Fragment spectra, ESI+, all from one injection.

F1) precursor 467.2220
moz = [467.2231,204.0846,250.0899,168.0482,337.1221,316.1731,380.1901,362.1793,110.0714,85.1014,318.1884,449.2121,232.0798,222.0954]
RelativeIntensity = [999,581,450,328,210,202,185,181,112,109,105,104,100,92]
Tentative formulas, best first: C23H35N2O6S+, score 0.61. If right, neutral C23H34N2O6S, [M+H]+. If C23H35N2O6S+: fragment formulas: 250.0899 C13H16NO2S+, 204.0846 C12H14NS+. Mass differences fit H2O to 449.2121. Elutes at 8.6 min.

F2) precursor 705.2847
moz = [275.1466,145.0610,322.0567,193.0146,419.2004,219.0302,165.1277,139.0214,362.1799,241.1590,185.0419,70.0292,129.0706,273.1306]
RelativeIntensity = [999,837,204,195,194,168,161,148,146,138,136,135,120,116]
Small ions: 165.1277 C11H17O+, 145.0610 C5H9N2O3+, 70.0292 C3H4NO+. Elutes at 8.7 min.

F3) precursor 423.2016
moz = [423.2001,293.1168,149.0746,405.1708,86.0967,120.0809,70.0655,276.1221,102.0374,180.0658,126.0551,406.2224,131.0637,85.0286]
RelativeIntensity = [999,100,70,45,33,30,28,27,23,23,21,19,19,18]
Small ions: 120.0809 C8H10N+, 86.0967 C5H12N+, 70.0655 C4H8N+. Often a marker: 120.0809 (phenylalanine immonium), 86.0967 (leucine or isoleucine immonium), 70.0655 (proline immonium); isomers are possible. Elutes at 8.3 min.

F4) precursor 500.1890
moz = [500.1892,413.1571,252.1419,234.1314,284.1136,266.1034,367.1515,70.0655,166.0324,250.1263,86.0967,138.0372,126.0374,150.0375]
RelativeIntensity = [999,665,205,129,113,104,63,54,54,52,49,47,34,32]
Tentative formulas, best first: C22H34N3O6S2+, score 0.13. Small ions: 86.0967 C5H12N+, 70.0655 C4H8N+. Elutes at 8.3 min.

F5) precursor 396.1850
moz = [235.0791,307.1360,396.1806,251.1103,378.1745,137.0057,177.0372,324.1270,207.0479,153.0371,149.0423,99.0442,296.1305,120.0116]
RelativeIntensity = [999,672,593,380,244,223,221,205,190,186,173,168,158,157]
Tentative formulas, best first: C20H30NO5S+, score 0.86. If right, neutral C20H29NO5S, [M+H]+. If C20H30NO5S+: assigned ions: 307.1360 C17H23O3S+, 235.0791 C13H15O2S+. Mass differences fit H2O to 378.1745. Elutes at 8.5 min.

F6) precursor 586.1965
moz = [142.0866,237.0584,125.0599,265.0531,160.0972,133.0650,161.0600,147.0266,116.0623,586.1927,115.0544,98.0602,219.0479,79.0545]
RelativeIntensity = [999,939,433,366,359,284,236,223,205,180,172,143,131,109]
Tentative formulas, best first: C26H36NO12S+, score 0.16. Small ions: 160.0972 C7H14NO3+, 142.0866 C7H12NO2+, 125.0599 C7H9O2+. Elutes at 8.3 min.

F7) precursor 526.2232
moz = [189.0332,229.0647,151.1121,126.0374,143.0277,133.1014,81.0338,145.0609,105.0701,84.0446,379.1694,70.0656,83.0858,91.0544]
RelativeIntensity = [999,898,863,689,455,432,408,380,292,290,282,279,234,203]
Small ions: 151.1121 C10H15O+, 133.1014 C10H13+, 81.0338 C5H5O+. Elutes at 8.4 min.

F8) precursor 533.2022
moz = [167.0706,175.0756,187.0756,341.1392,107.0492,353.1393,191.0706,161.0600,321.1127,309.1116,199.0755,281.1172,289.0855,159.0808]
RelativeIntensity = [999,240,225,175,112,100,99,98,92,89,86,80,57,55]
Main product ions: 353.1393 C21H21O5+, 341.1392 C20H21O5+, 187.0756 C12H11O2+, 175.0756 C11H11O2+, 167.0706 C9H11O3+, 107.0492 C7H7O+. Tentatively COc1cc(C2Oc3c(OC)cc(C=CCO)cc3C2COC2OC(CO)C(O)C(O)C2O)cc(OC)c1O or a related isomer (C27H34O12, [M+H-H2O]+). Class: 2-arylbenzofuran flavonoids. Elutes at 8.5 min.

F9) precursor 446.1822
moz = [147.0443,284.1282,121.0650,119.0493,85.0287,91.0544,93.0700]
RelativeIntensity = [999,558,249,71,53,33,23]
Tentatively O=C(C=Cc1ccc(OC2OC(CO)C(O)C(O)C2O)cc1)NCCc1ccc(O)cc1 or a related isomer (C23H27NO8, [M+H]+). Class: Organooxygen compounds. Elutes at 8.6 min.
Ranked candidates for C23H27NO8 [M+H]+: O=C(C=Cc1ccc(O)cc1)NCCc1ccc(OC2OC(CO)C(O)C(O)C2O)cc1 30% | O=C(C=Cc1ccc(OC2OC(CO)C(O)C(O)C2O)cc1)NCCc1ccc(O)cc1 30% | not listed 40%

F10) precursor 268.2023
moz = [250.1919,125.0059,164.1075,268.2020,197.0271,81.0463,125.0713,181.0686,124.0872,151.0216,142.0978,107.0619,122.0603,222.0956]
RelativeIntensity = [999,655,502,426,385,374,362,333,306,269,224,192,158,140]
Fragments: 250.1919 C14H24N3O+, 164.1075 C10H14NO+, 142.0978 C6H12N3O+, 125.0713 C6H9N2O+, 124.0872 C6H10N3+, 122.0603 C7H8NO+. C14H26N3O2+; most likely C14H25N3O2 as [M+H]+. No structure assigned. Elutes at 8.4 min.

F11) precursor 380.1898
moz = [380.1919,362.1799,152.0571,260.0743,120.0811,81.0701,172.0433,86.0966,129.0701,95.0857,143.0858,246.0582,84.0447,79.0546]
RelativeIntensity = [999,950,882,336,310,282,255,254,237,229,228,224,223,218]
Fragments: 362.1799 C20H28NO3S+, 172.0433 C7H10NO2S+, 120.0811 C8H10N+, 81.0701 C6H9+. Best ion formula, uncertain: C20H30NO4S+. Elutes at 8.4 min.

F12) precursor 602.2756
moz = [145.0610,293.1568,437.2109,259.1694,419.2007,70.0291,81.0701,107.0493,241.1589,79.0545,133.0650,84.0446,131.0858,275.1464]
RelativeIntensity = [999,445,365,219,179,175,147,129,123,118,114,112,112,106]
Small ions: 145.0610 C5H9N2O3+, 81.0701 C6H9+, 70.0291 C3H4NO+. Elutes at 8.6 min.

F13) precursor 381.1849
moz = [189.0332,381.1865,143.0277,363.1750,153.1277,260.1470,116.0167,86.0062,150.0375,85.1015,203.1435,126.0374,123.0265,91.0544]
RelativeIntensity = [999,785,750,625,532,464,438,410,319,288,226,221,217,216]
Tentative formulas, best first: C19H29N2O4S+, score 0.74. If right, neutral C19H28N2O4S, [M+H]+. Mass differences fit H2O to 363.1750. Small ions: 153.1277 C10H17O+, 91.0544 C7H7+, 85.1015 C6H13+. Often a marker: 91.0544 (benzyl or tropylium); isomers are possible. Elutes at 8.6 min.

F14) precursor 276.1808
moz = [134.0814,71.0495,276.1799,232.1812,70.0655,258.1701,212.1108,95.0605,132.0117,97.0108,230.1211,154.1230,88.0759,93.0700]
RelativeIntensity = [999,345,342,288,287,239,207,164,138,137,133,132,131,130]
Assigned ions: 258.1701 C13H24NO4+, 154.1230 C9H16NO+, 134.0814 C5H12NO3+, 88.0759 C4H10NO+, 71.0495 C4H7O+, 70.0655 C4H8N+. C13H26NO5+; most likely C13H25NO5 as [M+H]+. No structure assigned. Class: Carboxylic acids and derivatives. Elutes at 8.6 min.

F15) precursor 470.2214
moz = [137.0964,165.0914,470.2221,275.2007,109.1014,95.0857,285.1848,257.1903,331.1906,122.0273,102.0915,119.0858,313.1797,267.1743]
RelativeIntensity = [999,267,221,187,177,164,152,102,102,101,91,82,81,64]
Main product ions: 165.0914 C10H13O2+, 137.0964 C9H13O+. Best ion formula, uncertain: C23H36NO7S+. Elutes at 8.5 min.

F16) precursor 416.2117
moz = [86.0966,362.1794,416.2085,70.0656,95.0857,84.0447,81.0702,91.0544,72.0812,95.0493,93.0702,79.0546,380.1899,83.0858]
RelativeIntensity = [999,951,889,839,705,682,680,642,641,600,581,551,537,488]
Tentative formulas, best first: C20H34NO6S+, score 0.37. Mass differences fit 2 H2O to 380.1899, 3 H2O to 362.1794. Small ions: 95.0857 C7H11+, 86.0966 C5H12N+, 70.0656 C4H8N+. Often a marker: 86.0966 (leucine or isoleucine immonium), 70.0656 (proline immonium); isomers are possible. Elutes at 8.4 min.

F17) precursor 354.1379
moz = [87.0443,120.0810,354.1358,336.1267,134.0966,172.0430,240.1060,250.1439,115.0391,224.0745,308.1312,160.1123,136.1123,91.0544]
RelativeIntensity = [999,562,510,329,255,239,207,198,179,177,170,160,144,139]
C17H24NO5S+; most likely C17H23NO5S as [M+H]+. No structure assigned. Elutes at 8.4 min.

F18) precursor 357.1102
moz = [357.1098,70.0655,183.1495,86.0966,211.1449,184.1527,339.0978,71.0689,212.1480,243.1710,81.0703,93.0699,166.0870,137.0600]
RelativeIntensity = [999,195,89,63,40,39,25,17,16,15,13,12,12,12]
C13H22N2NaO6S+; most likely C13H22N2O6S as [M+Na]+. No structure assigned. Class: Carboxylic acids and derivatives. This ion alone may not settle the call. Elutes at 8.4 min.

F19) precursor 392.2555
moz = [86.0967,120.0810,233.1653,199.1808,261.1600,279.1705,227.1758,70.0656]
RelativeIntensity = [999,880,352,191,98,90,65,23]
Main product ions: 120.0810 C8H10N+, 86.0967 C5H12N+. Tentatively Leu-Leu-Phe, CC(C)CC(N)C(=O)NC(CC(C)C)C(=O)NC(Cc1ccccc1)C(=O)O or a related isomer (C21H33N3O4, [M+H]+). Class: Polypeptides. Elutes at 8.5 min.
Ranked candidates for C21H33N3O4 [M+H]+: Leu-Leu-Phe, CC(C)CC(N)C(=O)NC(CC(C)C)C(=O)NC(Cc1ccccc1)C(=O)O 21% | Ile-Leu-Phe, CCC(C)C(N)C(=O)NC(CC(C)C)C(=O)NC(Cc1ccccc1)C(=O)O 5% | Leu-Ile-Phe, CCC(C)C(NC(=O)C(N)CC(C)C)C(=O)NC(Cc1ccccc1)C(=O)O 5% | Ile-Ile-Phe, CCC(C)C(N)C(=O)NC(C(=O)NC(Cc1ccccc1)C(=O)O)C(C)CC 4% | not listed 65%

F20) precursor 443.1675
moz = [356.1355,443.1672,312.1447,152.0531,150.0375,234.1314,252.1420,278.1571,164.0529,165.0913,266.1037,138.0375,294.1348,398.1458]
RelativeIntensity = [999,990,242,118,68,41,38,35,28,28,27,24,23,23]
Tentative formulas, best first: C20H31N2O5S2+, score 0.31. Elutes at 8.6 min.

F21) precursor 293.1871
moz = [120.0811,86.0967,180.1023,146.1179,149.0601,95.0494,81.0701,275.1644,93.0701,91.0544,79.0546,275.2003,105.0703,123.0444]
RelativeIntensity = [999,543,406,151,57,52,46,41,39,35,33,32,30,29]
Assigned ions: 180.1023 C10H14NO2+, 120.0811 C8H10N+, 86.0967 C5H12N+. Tentatively COC(=O)C(Cc1ccccc1)NC(=O)C(N)CC(C)C or a related isomer (C16H24N2O3, [M+H]+). Class: Carboxylic acids and derivatives. Elutes at 8.4 min.
Ranked candidates for C16H24N2O3 [M+H]+: COC(=O)C(Cc1ccccc1)NC(=O)C(N)CC(C)C 66% | not listed 34%

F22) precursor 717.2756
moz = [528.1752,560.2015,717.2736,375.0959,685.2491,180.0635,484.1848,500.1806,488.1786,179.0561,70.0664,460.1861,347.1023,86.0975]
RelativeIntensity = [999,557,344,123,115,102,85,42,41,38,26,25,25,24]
C35H42N4NaO11+; most likely C35H42N4O11 as [M+Na]+. No structure assigned. Class: Tetrapyrroles and derivatives. This ion alone may not settle the call. Elutes at 8.8 min.

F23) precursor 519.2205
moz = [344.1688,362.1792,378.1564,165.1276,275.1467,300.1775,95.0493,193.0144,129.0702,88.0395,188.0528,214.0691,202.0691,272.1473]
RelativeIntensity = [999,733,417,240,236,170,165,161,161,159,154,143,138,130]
Small ions: 129.0702 C10H9+, 95.0493 C6H7O+, 88.0395 C3H6NO2+. Elutes at 8.5 min.

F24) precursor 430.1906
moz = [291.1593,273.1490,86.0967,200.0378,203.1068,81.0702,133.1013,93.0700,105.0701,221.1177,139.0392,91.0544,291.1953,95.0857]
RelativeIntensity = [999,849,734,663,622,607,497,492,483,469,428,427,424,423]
Tentative formulas, best first: C20H32NO7S+, score 0.67. If C20H32NO7S+: fragment formulas: 291.1593 C17H23O4+, 273.1490 C17H21O3+, 200.0378 C8H10NO3S+. Elutes at 8.7 min.

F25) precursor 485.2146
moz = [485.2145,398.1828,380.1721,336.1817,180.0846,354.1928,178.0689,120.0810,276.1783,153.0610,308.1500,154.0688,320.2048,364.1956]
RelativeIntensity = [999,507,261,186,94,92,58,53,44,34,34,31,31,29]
Tentative formulas, best first: C23H37N2O5S2+, score 0.11. Small ions: 120.0810 C8H10N+. Elutes at 8.5 min.

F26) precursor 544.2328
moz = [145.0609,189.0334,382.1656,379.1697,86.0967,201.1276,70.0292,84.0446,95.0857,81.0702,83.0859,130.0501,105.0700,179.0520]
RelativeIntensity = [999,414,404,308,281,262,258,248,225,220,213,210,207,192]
Tentative formulas, best first: C24H38N3O9S+, score 0.11. Small ions: 145.0609 C5H9N2O3+, 86.0967 C5H12N+, 70.0292 C3H4NO+. Elutes at 8.6 min.

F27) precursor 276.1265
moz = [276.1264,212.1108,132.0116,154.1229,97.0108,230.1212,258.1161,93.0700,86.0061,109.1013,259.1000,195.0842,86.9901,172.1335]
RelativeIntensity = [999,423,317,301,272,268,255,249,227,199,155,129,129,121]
Fragment formulas: 212.1108 C11H18NOS+, 154.1229 C9H16NO+, 132.0116 C4H6NO2S+. Tentatively 2-(7-carboxyheptyl)-1,3-thiazolidine-4-carboxylic acid, O=C(O)CCCCCCCC1NC(C(=O)O)CS1 (C12H21NO4S, [M+H]+). Class: Carboxylic acids and derivatives. Elutes at 8.5 min.
Ranked candidates for C12H21NO4S [M+H]+: 2-(7-carboxyheptyl)-1,3-thiazolidine-4-carboxylic acid, O=C(O)CCCCCCCC1NC(C(=O)O)CS1 68% | not listed 32%

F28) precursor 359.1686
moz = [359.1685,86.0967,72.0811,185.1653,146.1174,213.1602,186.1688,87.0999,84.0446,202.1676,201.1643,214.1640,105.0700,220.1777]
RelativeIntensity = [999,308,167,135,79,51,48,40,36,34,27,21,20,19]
Small ions: 86.0967 C5H12N+, 84.0446 C4H6NO+, 72.0811 C4H10N+. Often a marker: 86.0967 (leucine or isoleucine immonium); isomers are possible. Elutes at 8.5 min.

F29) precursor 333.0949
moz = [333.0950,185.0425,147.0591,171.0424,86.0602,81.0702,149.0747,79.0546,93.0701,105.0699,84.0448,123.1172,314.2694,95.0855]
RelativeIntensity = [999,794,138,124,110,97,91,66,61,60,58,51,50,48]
Mass differences fit C6H10O5 to 171.0424. Small ions: 86.0602 C4H8NO+, 81.0702 C6H9+, 79.0546 C6H7+. Elutes at 8.8 min.

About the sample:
Species: Solanum lycopersicum
MS platform: Q Exactive
Study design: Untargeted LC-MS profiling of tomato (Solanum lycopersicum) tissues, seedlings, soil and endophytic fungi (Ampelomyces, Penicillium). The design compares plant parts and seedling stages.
Material: Mesocarp
Extract: methanol-water (1:1)
Method: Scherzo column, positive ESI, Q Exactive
Project: Tomato Endophyte Positive Mode
